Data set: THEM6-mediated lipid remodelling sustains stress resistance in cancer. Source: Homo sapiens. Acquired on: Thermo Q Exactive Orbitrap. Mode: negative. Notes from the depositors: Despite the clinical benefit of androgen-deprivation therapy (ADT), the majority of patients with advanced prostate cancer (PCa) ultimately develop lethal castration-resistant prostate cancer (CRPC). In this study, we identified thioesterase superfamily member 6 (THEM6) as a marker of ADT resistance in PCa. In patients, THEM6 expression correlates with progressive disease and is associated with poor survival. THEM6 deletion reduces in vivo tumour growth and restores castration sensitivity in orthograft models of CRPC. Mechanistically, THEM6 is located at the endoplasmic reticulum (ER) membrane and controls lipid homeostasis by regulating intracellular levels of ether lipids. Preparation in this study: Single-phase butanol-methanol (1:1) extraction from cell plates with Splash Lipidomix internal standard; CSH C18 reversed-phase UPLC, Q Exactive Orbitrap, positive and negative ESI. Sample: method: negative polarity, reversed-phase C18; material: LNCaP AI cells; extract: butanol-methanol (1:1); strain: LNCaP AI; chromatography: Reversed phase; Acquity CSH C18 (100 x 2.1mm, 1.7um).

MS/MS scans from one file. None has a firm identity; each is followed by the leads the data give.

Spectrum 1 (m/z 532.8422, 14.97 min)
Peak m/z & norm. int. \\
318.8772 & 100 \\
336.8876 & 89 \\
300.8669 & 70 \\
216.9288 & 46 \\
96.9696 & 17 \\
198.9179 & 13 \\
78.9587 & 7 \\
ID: Likely inorganic or metal-containing ion.

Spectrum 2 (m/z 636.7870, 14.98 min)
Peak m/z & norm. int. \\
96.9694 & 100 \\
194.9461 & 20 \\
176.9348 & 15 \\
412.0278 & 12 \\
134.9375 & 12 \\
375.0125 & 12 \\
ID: Likely inorganic or metal-containing ion.

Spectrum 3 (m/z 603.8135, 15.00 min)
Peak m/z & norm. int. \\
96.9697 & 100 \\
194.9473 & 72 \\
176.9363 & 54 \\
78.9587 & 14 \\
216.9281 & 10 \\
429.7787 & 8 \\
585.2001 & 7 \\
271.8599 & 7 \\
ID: Likely inorganic or metal-containing ion.

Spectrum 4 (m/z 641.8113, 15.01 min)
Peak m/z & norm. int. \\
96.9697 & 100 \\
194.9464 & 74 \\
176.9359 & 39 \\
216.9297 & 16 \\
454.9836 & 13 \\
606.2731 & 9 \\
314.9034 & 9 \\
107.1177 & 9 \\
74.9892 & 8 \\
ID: Likely inorganic or metal-containing ion.

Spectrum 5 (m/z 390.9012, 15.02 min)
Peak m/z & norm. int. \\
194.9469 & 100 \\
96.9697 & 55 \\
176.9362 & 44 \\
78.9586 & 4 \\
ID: Likely inorganic or metal-containing ion.

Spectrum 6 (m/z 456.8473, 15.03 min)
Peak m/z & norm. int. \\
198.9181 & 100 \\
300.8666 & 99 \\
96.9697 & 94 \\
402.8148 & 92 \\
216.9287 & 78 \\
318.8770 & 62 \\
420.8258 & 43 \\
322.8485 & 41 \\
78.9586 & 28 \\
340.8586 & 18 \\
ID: Likely inorganic or metal-containing ion.

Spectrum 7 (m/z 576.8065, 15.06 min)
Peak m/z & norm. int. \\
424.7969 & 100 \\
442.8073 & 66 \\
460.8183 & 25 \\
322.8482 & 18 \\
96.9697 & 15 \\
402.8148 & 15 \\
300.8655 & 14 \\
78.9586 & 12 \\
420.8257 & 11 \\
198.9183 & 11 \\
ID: Likely inorganic or metal-containing ion.

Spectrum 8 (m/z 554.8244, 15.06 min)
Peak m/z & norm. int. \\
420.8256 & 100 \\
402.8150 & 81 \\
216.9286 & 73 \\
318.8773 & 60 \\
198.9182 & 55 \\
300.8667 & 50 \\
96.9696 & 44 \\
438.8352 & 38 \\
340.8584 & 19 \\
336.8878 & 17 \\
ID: Likely inorganic or metal-containing ion.
